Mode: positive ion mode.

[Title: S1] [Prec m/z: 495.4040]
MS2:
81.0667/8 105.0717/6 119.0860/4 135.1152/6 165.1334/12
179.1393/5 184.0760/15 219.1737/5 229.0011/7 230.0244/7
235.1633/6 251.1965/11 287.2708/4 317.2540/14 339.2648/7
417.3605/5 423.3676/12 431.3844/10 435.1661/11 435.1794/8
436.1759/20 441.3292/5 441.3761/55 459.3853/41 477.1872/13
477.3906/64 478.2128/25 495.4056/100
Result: Ion formula probably C30H55O5+. RT 1.8 min.

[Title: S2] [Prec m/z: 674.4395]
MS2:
59.0611/2 86.0941/1 184.0730/27[C5H15NO4P+] 295.2189/1 313.2113/1
331.2507/2 533.8444/2 534.3173/2[C26H49NO8P+ (C9H16O lost)] 614.4315/2 615.2784/1
639.4694/3 657.4058/1 657.4185/2 657.5016/2 672.2728/2
674.4420/100[C35H65NO9P+ precursor]
Result: Likely the lipid PS 29:1 (C35H66NO10P, [M+H-H2O]+). (p = 0.73). RT 1.8 min.

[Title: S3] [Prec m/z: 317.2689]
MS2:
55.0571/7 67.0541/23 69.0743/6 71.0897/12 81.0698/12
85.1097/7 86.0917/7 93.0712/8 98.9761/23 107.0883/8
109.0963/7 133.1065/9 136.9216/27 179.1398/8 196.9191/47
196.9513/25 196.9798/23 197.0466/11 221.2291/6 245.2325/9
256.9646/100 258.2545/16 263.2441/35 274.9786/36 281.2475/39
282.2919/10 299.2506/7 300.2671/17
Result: Ion C18H37O4+, likely [M+H]+ of C18H36O4; structure open. RT 1.9 min.

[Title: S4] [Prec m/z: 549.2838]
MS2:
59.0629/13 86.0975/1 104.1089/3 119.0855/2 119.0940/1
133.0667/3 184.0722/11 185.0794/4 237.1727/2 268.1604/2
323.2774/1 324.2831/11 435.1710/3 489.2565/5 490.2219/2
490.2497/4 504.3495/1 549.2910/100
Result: By mass alone: 119.0855 C9H11+, 86.0975 C5H12N+. No confident formula. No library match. RT 1.9 min.

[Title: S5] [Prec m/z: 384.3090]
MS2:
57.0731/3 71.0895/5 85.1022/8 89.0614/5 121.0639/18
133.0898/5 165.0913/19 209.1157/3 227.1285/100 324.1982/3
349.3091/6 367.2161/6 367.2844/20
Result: Losses from the precursor: NH3 to 367.2844. Tentative formulas, best first: C22H42NO4+, score 0.70. Under C22H42NO4+: fragment formulas: 367.2844 C22H39O4+, 227.1285 C12H19O4+, 165.0913 C10H13O2+, 85.1022 C6H13+. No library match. RT 1.9 min.

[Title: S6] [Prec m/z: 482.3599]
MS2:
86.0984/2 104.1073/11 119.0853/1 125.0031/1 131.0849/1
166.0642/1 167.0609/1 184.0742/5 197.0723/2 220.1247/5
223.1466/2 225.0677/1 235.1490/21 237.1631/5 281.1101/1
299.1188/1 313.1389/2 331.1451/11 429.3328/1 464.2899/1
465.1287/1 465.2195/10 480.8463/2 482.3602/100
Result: Ion formula C24H53NO6P+; adduct and structure open. RT 1.9 min.

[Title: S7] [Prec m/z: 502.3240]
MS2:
86.0966/4[C5H12N+] 104.1080/12[C5H14NO+] 133.0847/2 361.2695/3 398.2784/3
443.2525/76[C21H41NaO6P+ (C3H9N lost)] 459.2511/13 461.2308/8 485.2899/4 485.3435/8
485.3648/5 502.3284/100[C24H50NNaO6P+ precursor]
Result: Likely the lipid LPC O-16:1 (C24H50NO6P, [M+Na]+). (p = 0.80). RT 1.9 min.

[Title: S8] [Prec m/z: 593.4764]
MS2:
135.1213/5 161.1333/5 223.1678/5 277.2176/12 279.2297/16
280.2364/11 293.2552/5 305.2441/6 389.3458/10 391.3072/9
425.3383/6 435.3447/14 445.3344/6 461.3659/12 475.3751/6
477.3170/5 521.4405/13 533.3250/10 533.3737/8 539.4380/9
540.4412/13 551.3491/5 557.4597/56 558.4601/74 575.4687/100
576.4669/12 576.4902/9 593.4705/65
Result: Losses from the precursor: H2O to 575.4687, 2 H2O to 557.4597. No confident formula. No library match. RT 1.9 min.

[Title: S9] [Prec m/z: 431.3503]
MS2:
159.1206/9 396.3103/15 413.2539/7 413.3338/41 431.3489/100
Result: Ion formula C28H47O3+; adduct and structure open. May be an in-source fragment. RT 1.9 min.

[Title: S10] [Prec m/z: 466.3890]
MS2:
121.1030/4 149.1309/4 175.1503/5 197.0740/6 207.1187/5
220.1258/4 221.1306/7 223.1467/5 224.1569/5 235.1492/14[C18H19+]
236.1528/23 236.1920/4 237.1586/5 238.1725/7 245.2316/3
257.2307/6 265.2088/5 279.2338/24[C18H31O2+ (C10H21NO2 lost)] 319.2604/7 332.1520/8
385.3494/8[C27H45O+ (CH7NO3 lost)] 389.3416/13[C26H45O2+ (C2H7NO2 lost)] 395.3286/11 403.3580/100[C27H47O2+ (CH5NO2 lost)] 413.3388/59
431.3510/70[C28H47O3+ (H2O + NH3 lost)] 448.3456/5 449.3610/40[C28H49O4+ (NH3 lost)]
Result: Tentatively the lipid FA 28:4;O2 (C28H48O4, [M+NH4]+). (p = 0.57). RT 2.0 min.

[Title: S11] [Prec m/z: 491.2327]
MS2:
117.0103/6 147.0205/6[C5H8O3P+] 165.0308/10[C5H10O4P+] 183.0414/20 229.0025/47[C5H11O6P2+]
379.1091/7[C15H25O7P2+ (C8H16 lost)] 435.1695/100[C19H33O7P2+ (C4H8 lost)] 491.2308/11[C23H41O7P2+ precursor]
Result: Ion formula probably C23H41O7P2+. (p = 0.59). RT 2.0 min.

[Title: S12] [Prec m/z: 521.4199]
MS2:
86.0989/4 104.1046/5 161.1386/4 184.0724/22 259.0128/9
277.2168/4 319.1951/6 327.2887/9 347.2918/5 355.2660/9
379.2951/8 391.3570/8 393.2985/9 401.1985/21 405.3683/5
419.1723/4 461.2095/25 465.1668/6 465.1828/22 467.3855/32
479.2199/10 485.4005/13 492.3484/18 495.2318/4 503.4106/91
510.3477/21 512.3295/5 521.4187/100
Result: Ion formula probably C32H57O5+. RT 2.0 min.

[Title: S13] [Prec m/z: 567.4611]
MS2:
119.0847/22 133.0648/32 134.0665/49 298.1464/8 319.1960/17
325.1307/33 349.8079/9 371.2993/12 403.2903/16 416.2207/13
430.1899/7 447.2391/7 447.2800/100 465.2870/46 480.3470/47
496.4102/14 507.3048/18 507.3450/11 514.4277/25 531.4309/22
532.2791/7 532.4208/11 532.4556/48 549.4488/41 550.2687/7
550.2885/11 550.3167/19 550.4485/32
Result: Ion formula probably C34H63O6+. This ion alone may not settle the call. RT 2.0 min.

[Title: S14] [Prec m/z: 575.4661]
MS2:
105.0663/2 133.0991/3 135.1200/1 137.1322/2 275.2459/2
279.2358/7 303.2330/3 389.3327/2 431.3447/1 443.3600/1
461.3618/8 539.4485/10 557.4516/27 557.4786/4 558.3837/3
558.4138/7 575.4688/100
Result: Ion formula probably C36H63O5+. RT 2.0 min.

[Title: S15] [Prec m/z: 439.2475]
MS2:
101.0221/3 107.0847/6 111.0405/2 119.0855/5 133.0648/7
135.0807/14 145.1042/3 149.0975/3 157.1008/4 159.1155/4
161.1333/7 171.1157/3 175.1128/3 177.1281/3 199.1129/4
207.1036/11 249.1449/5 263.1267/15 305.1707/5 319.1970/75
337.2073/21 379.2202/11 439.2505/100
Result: By mass alone: 161.1333 C12H17+, 157.1008 C12H13+, 119.0855 C9H11+. No confident formula. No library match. RT 2.0 min.

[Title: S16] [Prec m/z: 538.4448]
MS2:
184.0759/3 259.0142/7 279.2292/6 405.3808/5 419.3833/5
443.3886/4[C30H51O2+ (C2H9NO3 lost)] 457.4120/3 465.1792/8 467.3865/28 478.1865/10
480.3410/8 485.3973/20[C32H53O3+ (2 H2O + NH3 lost)] 496.1867/3 497.1865/5 503.4080/100[C32H55O4+ (H2O + NH3 lost)]
521.4191/74[C32H57O5+ (NH3 lost)] 538.4369/6
Result: Ion C32H60NO5+, likely [M+NH4]+ of C32H56O5; structure open. (p = 0.75). RT 2.0 min.

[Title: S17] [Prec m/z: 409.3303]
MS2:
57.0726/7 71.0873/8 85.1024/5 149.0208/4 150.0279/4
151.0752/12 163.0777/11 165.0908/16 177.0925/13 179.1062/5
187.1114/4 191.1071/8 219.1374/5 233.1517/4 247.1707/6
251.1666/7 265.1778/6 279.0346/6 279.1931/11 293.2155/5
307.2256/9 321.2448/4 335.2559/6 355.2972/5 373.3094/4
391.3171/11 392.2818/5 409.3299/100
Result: Ion formula probably C25H45O4+. This scan alone may not settle the call. RT 2.0 min.

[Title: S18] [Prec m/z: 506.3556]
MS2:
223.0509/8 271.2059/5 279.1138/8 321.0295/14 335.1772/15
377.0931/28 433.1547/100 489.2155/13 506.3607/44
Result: Ion formula probably C26H53NO6P+. Much of the strong signal is not assigned to this ion. RT 2.0 min.

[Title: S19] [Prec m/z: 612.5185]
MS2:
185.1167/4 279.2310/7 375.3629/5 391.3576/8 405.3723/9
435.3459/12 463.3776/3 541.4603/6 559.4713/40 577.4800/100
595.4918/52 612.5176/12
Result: Ion C36H70NO6+, likely [M+NH4]+ of C36H66O6; structure open. RT 2.1 min.

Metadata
Sample origin: Homo sapiens
Run details: clinical group: metabolic syndrome; material: plasma; time: visit 1
Study: Metabolomics Workbench ST000663 - GNPS - Metabolic Syndrome Plasma Lipidomics
